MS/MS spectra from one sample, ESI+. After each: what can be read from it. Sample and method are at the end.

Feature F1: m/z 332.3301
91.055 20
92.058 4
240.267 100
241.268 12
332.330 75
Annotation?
Tentatively dodecyl-[(4-ethylphenyl)methyl]-dimethylazanium, CCCCCCCCCCCC[N+](C)(C)Cc1ccc(CC)cc1 or a related isomer (C23H42N, [M]+). This scan alone may not settle the call. It comes off at 505 s.
Ranked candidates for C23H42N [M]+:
- dodecyl-[(4-ethylphenyl)methyl]-dimethylazanium, CCCCCCCCCCCC[N+](C)(C)Cc1ccc(CC)cc1, p=54%
- not listed, p=46%
Peak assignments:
- 91.055 = C7H7+
- 240.267 = C16H34N+
- 332.330 = C23H42N+ (precursor)

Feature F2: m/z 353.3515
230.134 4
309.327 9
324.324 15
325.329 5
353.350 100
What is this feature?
Tentative composition C22H45N2O+. It comes off at 514 s.
Ranked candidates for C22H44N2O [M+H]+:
- 2-(2-heptadecyl-4,5-dihydroimidazol-1-yl)ethanol, CCCCCCCCCCCCCCCCCC1=NCCN1CCO, p=42%
- not listed, p=58%
Peak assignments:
- 309.327 = C20H41N2+
- 324.324 = C21H42NO+
- 353.350 = C22H45N2O+ (precursor)

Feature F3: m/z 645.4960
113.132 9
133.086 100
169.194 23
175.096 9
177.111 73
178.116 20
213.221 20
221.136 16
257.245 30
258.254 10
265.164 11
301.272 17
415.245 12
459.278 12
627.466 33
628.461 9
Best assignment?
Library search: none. Formula candidates: C35H70N2O6P+ (94% of fragment height). Low-mass fragments fit 169.194 C12H25+, 113.132 C8H17+. It comes off at 518 s.

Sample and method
Organism listed for the study: Homo sapiens
Mass spectrometer: maXis
Preparation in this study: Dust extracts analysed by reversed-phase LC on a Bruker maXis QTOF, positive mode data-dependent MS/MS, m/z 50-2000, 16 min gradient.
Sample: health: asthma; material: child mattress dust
Title: Mattress Dust
Keywords: asthma
Accession: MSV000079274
